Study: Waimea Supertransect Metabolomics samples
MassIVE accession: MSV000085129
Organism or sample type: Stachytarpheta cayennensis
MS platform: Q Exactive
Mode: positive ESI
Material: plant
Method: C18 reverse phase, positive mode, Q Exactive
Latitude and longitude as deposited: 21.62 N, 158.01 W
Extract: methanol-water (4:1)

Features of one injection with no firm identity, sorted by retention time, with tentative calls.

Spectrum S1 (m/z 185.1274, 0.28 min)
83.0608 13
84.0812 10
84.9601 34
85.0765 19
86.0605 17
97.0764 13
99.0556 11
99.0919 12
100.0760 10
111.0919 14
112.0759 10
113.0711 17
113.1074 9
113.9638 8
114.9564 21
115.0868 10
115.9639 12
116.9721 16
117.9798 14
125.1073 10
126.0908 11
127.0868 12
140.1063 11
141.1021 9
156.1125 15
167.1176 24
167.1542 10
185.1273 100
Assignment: Neutral losses: H2O to 167.1176, CH3NO to 140.1063, C2H4O2 to 125.1073. Low-mass fragments fit 167.1176 C9H15N2O+, 141.1021 C7H13N2O+, 127.0868 C6H11N2O+, 125.1073 C7H13N2+, 115.0868 C5H11N2O+, 113.1074 C6H13N2+, 113.0711 C5H9N2O+, 112.0759 C6H10NO+, 111.0919 C6H11N2+, 100.0760 C5H10NO+, 99.0919 C5H11N2+, 99.0556 C4H7N2O+, 97.0764 C5H9N2+, 86.0605 C4H8NO+, 85.0765 C4H9N2+, 84.0812 C5H10N+, 83.0608 C4H7N2+. No confident formula. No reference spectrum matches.

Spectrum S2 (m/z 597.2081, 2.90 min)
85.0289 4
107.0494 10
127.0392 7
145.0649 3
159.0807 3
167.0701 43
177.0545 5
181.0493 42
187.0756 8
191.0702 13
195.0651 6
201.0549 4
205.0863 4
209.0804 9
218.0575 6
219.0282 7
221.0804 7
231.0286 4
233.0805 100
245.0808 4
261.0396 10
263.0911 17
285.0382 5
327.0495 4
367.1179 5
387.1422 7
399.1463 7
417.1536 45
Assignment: Low-mass fragments fit 127.0392 C6H7O3+, 107.0494 C7H7O+. No confident formula. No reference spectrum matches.

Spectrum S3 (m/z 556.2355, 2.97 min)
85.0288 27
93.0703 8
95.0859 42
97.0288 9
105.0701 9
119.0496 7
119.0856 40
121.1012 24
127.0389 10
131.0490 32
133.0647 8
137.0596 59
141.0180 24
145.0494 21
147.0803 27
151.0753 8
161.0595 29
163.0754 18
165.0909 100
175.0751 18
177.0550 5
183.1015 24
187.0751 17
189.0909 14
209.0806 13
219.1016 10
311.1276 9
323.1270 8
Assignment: Formula candidates: C30H38NO7S+, score 0.73; C21H38N3O14+, score 0.10. Top candidate: [M+H]+ of C30H37NO7S. If C30H38NO7S+: fragment formulas: 323.1270 C20H19O4+, 311.1276 C19H19O4+, 219.1016 C13H15O3+, 209.0806 C11H13O4+, 189.0909 C12H13O2+, 187.0751 C12H11O2+, 183.1015 C10H15O3+, 177.0550 C10H9O3+, 175.0751 C11H11O2+, 165.0909 C10H13O2+, 163.0754 C10H11O2+, 161.0595 C10H9O2+, 151.0753 C9H11O2+, 147.0803 C10H11O+, 145.0494 C6H9O4+, 141.0180 C6H5O4+, 137.0596 C8H9O2+, 133.0647 C9H9O+, 131.0490 C9H7O+, 127.0389 C6H7O3+, 121.1012 C9H13+, 119.0856 C9H11+, 119.0496 C8H7O+, 105.0701 C8H9+, 97.0288 C5H5O2+, 95.0859 C7H11+, 93.0703 C7H9+, 85.0288 C4H5O2+. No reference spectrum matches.

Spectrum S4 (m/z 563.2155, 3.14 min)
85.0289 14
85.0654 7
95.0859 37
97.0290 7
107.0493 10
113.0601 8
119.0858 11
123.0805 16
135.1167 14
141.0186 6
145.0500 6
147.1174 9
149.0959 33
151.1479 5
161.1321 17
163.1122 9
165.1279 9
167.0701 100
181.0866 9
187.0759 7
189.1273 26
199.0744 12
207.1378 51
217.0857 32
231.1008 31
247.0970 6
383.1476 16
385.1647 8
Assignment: Low-mass fragments fit 165.1279 C11H17O+, 163.1122 C11H15O+, 161.1321 C12H17+, 151.1479 C11H19+, 149.0959 C10H13O+, 147.1174 C11H15+, 145.0500 C6H9O4+, 141.0186 C6H5O4+, 135.1167 C10H15+, 123.0805 C8H11O+, 119.0858 C9H11+, 113.0601 C6H9O2+, 107.0493 C7H7O+, 95.0859 C7H11+, 85.0289 C4H5O2+. No confident formula. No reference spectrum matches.

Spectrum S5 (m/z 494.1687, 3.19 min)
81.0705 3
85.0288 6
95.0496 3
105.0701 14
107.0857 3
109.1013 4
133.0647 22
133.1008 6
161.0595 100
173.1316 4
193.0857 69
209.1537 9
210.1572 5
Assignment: Formula candidates: C20H32NO11S+, score 0.57. Top candidate: [M+NH4]+ of C20H28O11S. If C20H32NO11S+: assigned ions: 209.1537 C13H21O2+, 193.0857 C11H13O3+, 161.0595 C10H9O2+, 133.1008 C10H13+, 133.0647 C9H9O+, 109.1013 C8H13+, 105.0701 C8H9+, 85.0288 C4H5O2+. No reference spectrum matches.

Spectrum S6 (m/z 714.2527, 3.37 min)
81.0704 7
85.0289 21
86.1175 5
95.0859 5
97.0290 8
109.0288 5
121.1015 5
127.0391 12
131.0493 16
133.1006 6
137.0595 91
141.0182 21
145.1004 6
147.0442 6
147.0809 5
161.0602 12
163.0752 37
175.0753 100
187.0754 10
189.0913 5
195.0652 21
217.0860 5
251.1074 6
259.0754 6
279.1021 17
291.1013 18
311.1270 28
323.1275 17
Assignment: Low-mass fragments fit 141.0182 C6H5O4+, 127.0391 C6H7O3+, 97.0290 C5H5O2+, 95.0859 C7H11+, 85.0289 C4H5O2+, 81.0704 C6H9+. Formula candidates: C39H40NO12+, score 0.33. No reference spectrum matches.

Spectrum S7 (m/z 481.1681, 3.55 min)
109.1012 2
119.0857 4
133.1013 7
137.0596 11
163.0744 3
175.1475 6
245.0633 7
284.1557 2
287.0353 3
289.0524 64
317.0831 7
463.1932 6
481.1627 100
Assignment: Low-mass fragments fit 133.1013 C10H13+, 119.0857 C9H11+. No confident formula. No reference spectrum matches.

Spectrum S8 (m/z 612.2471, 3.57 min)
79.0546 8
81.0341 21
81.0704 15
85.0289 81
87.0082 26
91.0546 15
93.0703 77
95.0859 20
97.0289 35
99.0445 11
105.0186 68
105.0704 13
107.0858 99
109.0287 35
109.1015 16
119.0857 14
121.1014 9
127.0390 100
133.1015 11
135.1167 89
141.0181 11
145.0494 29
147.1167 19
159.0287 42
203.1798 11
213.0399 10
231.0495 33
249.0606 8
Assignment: Low-mass fragments fit 159.0287 C6H7O5+, 147.1167 C11H15+, 145.0494 C6H9O4+, 141.0181 C6H5O4+, 135.1167 C10H15+, 133.1015 C10H13+, 127.0390 C6H7O3+, 121.1014 C9H13+, 119.0857 C9H11+, 109.1015 C8H13+, 109.0287 C6H5O2+, 107.0858 C8H11+, 105.0704 C8H9+, 105.0186 C3H5O4+, 99.0445 C5H7O2+, 97.0289 C5H5O2+, 95.0859 C7H11+, 93.0703 C7H9+, 91.0546 C7H7+, 87.0082 C3H3O3+, 85.0289 C4H5O2+, 81.0704 C6H9+, 79.0546 C6H7+. Formula candidates: C25H42NO16+, score 0.46. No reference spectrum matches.
